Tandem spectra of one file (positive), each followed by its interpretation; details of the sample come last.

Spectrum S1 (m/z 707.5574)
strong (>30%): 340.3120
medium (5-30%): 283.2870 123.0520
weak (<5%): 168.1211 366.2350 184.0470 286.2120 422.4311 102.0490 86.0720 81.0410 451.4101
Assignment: Tentative formulas, best first: C41H75N2O7+ (score 0.32, explains 77%). Retention time: 19.7 min.

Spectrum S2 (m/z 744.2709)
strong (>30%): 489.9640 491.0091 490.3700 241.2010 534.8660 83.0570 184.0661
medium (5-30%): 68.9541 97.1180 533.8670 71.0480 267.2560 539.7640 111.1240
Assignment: Best ion formula, uncertain: C33H46NO18+. A better scan would help confirm this. Much of the strong signal is not assigned to this ion. Retention time: 19.7 min.

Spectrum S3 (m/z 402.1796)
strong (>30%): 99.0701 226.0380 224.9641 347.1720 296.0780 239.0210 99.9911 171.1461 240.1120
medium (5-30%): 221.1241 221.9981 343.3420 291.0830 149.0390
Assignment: No confident match or formula. Retention time: 19.7 min.

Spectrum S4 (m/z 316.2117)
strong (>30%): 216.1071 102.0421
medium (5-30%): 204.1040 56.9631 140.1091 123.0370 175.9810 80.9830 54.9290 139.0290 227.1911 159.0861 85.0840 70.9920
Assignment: Best ion formula, uncertain: C16H30NO5+. A better scan would help confirm this. Much of the strong signal is not assigned to this ion. Retention time: 19.7 min.

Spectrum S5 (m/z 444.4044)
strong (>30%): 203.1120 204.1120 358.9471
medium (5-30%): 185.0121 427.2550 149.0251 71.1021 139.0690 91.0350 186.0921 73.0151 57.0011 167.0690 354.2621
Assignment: Best ion formula, uncertain: C26H54NO4+. Much of the strong signal is not assigned to this ion. Retention time: 19.7 min.

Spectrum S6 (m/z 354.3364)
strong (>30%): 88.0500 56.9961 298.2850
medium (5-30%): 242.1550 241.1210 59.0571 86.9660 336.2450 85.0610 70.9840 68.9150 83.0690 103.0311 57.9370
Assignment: Best ion formula, uncertain: C22H44NO2+. A better scan would help confirm this. Retention time: 19.7 min.

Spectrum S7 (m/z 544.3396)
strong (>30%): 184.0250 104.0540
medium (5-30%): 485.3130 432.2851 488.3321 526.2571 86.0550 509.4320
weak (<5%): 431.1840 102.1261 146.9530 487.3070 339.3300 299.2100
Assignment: Ion formula C28H51NO7P+; adduct and structure open. A better scan would help confirm this. Retention time: 19.7 min.

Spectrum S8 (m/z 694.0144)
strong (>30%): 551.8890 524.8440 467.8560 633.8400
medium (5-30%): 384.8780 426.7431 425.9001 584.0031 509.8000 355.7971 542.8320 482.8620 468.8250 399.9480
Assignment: Likely inorganic or metal-containing ion. Retention time: 19.7 min.

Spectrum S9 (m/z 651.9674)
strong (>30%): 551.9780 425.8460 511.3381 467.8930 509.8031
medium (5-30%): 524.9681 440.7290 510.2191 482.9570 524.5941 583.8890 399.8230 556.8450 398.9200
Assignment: Likely inorganic or metal-containing ion. Retention time: 19.7 min.

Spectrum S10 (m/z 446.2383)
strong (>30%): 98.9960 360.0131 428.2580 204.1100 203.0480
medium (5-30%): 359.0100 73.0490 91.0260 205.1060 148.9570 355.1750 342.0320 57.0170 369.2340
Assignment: Neutral losses: C3H9NO2 to 355.1750. Retention time: 19.7 min.

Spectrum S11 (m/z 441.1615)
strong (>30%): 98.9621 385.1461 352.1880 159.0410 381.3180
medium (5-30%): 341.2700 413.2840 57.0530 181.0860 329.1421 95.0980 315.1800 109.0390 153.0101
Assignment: Not annotated. Retention time: 19.7 min.

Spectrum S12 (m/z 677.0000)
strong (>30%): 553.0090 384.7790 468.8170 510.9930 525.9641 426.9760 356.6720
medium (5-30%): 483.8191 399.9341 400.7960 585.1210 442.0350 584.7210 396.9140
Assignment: Likely inorganic or metal-containing ion. Retention time: 19.7 min.

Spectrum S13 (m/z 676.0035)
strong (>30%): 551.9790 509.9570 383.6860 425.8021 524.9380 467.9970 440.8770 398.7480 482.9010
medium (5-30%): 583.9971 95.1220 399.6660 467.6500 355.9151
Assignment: Likely inorganic or metal-containing ion. Retention time: 19.7 min.

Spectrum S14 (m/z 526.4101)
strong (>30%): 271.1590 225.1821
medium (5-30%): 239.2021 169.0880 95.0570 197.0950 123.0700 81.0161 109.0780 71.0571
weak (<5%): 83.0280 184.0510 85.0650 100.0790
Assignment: Ion formula C30H56NO6+; adduct and structure open. A better scan would help confirm this. Retention time: 19.7 min.

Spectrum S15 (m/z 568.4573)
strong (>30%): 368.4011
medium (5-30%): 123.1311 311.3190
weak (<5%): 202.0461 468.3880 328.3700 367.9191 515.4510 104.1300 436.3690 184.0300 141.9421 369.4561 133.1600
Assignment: Ion formula C33H62NO6+; adduct and structure open. Class: Fatty Acyls. A better scan would help confirm this. Retention time: 19.7 min.

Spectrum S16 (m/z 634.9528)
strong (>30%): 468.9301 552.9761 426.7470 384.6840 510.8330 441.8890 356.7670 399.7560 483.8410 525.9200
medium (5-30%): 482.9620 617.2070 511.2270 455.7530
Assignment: Likely inorganic or metal-containing ion. Retention time: 19.7 min.

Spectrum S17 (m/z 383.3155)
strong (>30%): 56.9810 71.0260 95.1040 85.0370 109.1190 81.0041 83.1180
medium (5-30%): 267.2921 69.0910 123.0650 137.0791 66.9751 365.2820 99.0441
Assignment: Ion formula C23H43O4+; adduct and structure open. A better scan would help confirm this. Much of the strong signal is not assigned to this ion. Retention time: 19.7 min.

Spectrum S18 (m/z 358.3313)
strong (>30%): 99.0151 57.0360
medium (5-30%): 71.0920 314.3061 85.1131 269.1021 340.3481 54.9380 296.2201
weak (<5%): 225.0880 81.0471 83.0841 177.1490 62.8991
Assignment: Best ion formula, uncertain: C21H44NO3+. Much of the strong signal is not assigned to this ion. Retention time: 19.7 min.

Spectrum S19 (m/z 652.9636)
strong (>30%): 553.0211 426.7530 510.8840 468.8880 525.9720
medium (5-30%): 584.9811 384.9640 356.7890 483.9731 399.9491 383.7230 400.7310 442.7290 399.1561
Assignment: Likely inorganic or metal-containing ion. Retention time: 19.7 min.

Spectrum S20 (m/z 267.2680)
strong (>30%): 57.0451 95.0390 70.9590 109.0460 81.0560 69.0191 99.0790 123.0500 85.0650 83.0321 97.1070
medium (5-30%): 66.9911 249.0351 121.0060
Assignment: Ion formula C18H35O+; adduct and structure open. A better scan would help confirm this. Much of the strong signal is not assigned to this ion. Retention time: 19.7 min.

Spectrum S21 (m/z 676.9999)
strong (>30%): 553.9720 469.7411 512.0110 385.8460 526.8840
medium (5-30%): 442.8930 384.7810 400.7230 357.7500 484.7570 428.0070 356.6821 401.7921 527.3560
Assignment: Likely inorganic or metal-containing ion. Retention time: 19.8 min.

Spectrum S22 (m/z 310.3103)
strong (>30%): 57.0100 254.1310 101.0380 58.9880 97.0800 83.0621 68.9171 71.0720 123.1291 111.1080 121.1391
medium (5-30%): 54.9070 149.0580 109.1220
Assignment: Best ion formula, uncertain: C20H40NO+. Retention time: 19.8 min.

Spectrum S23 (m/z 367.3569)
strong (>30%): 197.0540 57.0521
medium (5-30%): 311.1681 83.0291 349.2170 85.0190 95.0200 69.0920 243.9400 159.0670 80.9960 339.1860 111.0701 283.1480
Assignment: Best ion formula, uncertain: C24H47O2+. Retention time: 19.8 min.

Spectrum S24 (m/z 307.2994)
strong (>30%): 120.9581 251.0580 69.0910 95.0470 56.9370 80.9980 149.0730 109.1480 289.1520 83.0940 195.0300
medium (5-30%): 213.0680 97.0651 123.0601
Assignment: Ion formula C21H39O+; adduct and structure open. A better scan would help confirm this. Retention time: 19.8 min.

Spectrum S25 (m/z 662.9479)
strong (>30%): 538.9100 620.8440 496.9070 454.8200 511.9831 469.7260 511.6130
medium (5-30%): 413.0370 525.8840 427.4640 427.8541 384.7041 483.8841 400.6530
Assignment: Likely inorganic or metal-containing ion. Retention time: 19.8 min.

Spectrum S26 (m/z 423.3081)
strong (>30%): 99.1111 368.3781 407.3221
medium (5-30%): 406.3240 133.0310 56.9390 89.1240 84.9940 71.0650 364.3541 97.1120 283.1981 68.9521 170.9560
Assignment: Unassigned. Retention time: 19.8 min.

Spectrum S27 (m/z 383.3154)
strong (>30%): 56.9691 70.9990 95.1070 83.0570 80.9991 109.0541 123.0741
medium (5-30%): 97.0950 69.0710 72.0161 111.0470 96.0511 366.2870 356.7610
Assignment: Ion formula C23H43O4+; adduct and structure open. A better scan would help confirm this. Much of the strong signal is not assigned to this ion. Retention time: 19.8 min.

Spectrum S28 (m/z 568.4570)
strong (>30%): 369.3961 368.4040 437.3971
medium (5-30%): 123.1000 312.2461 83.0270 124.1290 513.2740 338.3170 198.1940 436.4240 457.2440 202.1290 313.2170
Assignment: Best ion formula, uncertain: C33H62NO6+. Retention time: 19.8 min.

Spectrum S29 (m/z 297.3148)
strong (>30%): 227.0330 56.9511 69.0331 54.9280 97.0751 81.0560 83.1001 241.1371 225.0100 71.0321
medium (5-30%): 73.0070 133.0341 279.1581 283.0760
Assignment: Not annotated. Retention time: 19.8 min.

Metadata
Species: Homo sapiens
Acquired on: Orbitrap Eclipse
Preparation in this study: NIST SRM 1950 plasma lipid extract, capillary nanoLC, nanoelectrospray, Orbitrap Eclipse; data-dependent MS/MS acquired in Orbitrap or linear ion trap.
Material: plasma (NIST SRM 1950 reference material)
Method: MS/MS in quadrupole linear ion trap
Project: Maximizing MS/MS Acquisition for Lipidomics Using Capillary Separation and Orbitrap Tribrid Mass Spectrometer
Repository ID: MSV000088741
